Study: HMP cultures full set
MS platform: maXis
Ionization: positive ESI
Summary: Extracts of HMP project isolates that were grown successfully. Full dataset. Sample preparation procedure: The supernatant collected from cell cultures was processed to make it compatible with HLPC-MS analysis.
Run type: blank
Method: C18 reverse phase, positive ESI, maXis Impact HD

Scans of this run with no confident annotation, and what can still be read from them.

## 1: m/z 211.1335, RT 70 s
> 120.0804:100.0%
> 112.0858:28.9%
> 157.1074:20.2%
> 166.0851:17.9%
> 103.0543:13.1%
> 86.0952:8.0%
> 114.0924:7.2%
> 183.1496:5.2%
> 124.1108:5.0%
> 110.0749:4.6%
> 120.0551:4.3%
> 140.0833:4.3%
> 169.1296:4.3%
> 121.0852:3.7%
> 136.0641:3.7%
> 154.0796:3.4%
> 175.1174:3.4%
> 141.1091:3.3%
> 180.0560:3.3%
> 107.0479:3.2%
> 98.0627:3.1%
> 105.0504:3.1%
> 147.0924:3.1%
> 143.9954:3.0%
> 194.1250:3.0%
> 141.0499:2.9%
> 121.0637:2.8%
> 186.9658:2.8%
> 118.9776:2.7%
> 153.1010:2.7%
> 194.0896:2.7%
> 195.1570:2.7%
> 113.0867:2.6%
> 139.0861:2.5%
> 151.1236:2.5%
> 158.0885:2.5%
No confident formula. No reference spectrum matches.

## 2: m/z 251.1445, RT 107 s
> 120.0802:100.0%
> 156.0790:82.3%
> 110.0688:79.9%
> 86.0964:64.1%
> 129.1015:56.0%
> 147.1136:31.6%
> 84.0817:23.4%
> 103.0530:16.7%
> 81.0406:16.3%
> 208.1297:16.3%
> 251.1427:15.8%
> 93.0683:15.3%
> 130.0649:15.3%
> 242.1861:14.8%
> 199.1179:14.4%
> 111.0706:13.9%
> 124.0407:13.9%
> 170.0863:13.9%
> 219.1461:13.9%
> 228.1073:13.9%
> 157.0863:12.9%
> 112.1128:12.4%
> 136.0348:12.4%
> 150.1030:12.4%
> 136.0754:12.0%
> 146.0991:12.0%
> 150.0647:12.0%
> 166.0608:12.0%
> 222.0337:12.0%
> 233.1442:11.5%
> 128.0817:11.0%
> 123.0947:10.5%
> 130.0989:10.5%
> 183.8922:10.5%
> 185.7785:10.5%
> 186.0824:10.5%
By mass alone: 112.1128 C7H14N+. No confident formula. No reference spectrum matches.

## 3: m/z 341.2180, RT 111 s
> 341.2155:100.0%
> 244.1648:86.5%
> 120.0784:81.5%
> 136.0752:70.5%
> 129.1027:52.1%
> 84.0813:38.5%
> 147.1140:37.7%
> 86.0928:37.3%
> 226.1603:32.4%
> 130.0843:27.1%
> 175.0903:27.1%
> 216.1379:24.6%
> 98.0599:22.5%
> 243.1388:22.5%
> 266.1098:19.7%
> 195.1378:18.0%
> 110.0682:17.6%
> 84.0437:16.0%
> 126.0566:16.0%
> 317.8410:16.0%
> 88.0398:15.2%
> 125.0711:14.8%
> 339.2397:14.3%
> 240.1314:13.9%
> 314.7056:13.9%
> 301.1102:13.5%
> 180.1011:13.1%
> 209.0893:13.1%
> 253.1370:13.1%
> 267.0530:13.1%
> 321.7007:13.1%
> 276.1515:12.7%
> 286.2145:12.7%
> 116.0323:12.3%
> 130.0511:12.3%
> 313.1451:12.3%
Ion C16H29N4O4+, likely [M+H]+ of C16H28N4O4; structure open. This scan alone may not settle the call.
Ranked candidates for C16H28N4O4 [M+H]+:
prolylprolyllysine, NCCCCC(NC(=O)C1CCCN1C(=O)C1CCCN1)C(=O)O: 0.15
none of these: 0.85
Assigned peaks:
341.2155 = C16H29N4O4+ (precursor)
244.1648 = C11H22N3O3+
216.1379 = C14H18NO+
195.1378 = C12H19O2+
180.1011 = C10H14NO2+
136.0752 = C8H10NO+
130.0511 = C8H6N2+•
129.1027 = C6H13N2O+
125.0711 = C6H9N2O+
98.0599 = C5H8NO+
88.0398 = C3H6NO2+
84.0813 = C5H10N+
84.0437 = C4H6NO+

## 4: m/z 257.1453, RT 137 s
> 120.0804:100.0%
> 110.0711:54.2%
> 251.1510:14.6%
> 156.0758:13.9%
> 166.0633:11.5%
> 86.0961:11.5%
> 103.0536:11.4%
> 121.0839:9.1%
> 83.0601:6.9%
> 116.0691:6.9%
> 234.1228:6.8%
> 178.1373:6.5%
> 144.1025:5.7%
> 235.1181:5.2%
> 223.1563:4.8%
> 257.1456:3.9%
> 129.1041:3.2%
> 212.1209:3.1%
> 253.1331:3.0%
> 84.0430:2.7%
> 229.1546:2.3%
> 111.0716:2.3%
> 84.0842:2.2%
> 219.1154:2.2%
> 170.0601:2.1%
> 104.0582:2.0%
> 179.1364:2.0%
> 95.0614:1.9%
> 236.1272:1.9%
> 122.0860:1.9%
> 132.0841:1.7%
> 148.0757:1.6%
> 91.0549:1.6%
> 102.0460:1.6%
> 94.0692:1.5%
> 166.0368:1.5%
By mass alone: 86.0961 C5H12N+. No confident formula. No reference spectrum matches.

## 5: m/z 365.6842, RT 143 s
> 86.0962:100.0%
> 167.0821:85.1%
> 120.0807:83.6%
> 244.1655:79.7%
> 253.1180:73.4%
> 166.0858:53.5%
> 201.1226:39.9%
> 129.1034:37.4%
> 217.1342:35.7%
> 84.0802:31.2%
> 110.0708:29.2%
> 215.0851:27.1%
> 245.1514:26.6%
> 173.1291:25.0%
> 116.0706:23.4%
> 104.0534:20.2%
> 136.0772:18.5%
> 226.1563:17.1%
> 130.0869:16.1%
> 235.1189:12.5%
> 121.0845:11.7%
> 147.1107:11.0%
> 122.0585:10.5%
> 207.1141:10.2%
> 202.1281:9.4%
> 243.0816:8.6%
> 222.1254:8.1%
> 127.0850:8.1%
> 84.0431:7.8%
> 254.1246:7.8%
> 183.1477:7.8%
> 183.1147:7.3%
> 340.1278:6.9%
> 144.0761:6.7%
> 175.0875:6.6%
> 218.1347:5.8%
By mass alone: 130.0869 C6H12NO2+, 116.0706 C5H10NO2+, 86.0962 C5H12N+, 84.0802 C5H10N+. Commonly read as 86.0962 (leucine or isoleucine immonium), 84.0802 (lysine or pipecolate immonium), though other structures fit. No confident formula. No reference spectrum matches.

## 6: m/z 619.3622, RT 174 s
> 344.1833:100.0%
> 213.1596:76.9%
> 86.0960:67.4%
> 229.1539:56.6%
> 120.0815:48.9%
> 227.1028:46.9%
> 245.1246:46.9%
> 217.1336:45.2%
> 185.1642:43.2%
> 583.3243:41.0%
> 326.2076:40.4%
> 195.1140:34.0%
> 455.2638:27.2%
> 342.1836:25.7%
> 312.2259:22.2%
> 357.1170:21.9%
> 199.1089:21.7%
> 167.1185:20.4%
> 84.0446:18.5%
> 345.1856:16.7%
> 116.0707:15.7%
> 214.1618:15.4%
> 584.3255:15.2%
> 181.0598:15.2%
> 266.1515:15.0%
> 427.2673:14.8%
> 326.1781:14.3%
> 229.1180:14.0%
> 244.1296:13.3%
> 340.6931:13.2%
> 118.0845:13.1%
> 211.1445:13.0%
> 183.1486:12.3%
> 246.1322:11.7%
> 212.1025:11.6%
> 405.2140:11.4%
By mass alone: 167.1185 C9H15N2O+, 116.0707 C5H10NO2+, 86.0960 C5H12N+, 84.0446 C4H6NO+. Commonly read as 86.0960 (leucine or isoleucine immonium), 84.0446 (glutamate or glutamine fragment), though other structures fit. No confident formula. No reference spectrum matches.

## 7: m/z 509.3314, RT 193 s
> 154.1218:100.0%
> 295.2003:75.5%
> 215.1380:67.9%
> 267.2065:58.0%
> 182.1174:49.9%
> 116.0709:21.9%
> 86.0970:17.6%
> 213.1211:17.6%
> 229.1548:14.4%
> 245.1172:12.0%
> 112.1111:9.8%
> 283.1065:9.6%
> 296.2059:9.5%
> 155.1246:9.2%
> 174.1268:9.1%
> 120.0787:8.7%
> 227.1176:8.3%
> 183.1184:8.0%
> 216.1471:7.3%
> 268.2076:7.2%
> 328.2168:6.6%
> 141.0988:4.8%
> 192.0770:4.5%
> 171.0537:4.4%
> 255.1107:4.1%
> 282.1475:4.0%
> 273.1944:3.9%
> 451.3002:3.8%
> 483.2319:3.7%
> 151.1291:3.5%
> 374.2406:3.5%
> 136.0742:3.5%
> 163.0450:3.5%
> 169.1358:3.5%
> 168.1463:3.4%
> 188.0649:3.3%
By mass alone: 174.1268 C12H16N+, 116.0709 C5H10NO2+, 112.1111 C7H14N+, 86.0970 C5H12N+. Commonly read as 86.0970 (leucine or isoleucine immonium), though other structures fit. No confident formula. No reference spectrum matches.

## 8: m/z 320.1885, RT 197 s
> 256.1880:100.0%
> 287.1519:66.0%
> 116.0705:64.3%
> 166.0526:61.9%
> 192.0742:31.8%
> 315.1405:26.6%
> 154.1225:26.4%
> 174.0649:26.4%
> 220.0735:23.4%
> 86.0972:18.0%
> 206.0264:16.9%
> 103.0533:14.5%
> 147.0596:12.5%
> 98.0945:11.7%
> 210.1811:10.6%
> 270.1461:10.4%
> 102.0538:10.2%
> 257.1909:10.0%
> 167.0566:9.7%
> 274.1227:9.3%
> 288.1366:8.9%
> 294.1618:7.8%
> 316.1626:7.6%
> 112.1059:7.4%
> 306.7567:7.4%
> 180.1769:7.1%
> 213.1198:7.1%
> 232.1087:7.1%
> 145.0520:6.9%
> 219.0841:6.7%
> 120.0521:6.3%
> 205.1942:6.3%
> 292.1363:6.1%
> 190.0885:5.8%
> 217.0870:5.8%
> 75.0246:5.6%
Ion C15H30NO4S+, likely [M+H]+ of C15H29NO4S; structure open.
